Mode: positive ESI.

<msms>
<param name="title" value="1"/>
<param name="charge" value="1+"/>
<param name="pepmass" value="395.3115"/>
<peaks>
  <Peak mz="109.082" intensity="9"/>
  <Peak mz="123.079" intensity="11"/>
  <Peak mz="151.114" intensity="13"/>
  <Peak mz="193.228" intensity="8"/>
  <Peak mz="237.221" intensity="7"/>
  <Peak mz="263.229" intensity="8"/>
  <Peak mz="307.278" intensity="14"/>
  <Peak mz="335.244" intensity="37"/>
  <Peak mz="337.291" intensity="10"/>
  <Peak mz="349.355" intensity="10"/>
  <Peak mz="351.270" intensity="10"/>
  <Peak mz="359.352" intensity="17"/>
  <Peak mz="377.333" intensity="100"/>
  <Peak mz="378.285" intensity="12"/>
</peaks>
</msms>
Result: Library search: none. No confident formula. Neutral losses: NH3 to 378.285. RT 5393 s.

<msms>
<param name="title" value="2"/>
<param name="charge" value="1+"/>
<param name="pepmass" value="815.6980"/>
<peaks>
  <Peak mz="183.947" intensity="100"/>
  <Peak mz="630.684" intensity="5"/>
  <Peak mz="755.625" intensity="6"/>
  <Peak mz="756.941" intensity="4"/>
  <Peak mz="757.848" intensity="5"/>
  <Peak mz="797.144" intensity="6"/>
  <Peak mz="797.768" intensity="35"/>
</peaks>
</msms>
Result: Ion formula probably C47H96N2O6P+. Much of the strong signal is not assigned to this ion. RT 5400 s.

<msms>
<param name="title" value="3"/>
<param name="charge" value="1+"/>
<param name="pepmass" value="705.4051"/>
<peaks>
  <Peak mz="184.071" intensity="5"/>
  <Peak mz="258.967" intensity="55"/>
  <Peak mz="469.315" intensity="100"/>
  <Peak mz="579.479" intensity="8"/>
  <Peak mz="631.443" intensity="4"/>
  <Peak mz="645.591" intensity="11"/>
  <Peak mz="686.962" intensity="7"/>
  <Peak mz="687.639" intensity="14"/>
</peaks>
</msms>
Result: Ion formula probably C36H57N4O10+. RT 5387 s.
Assigned peaks: m/z 469.315 C26H45O7+; m/z 184.071 C7H10N3O3+

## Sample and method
Species: Mus musculus
Acquired on: LTQ Orbitrap Velos
Run details: method: lipidomics LC-MS/MS positive mode, LTQ Orbitrap Velos; treatment: mock infection (PBS); time: 1 days; material: lung
Title: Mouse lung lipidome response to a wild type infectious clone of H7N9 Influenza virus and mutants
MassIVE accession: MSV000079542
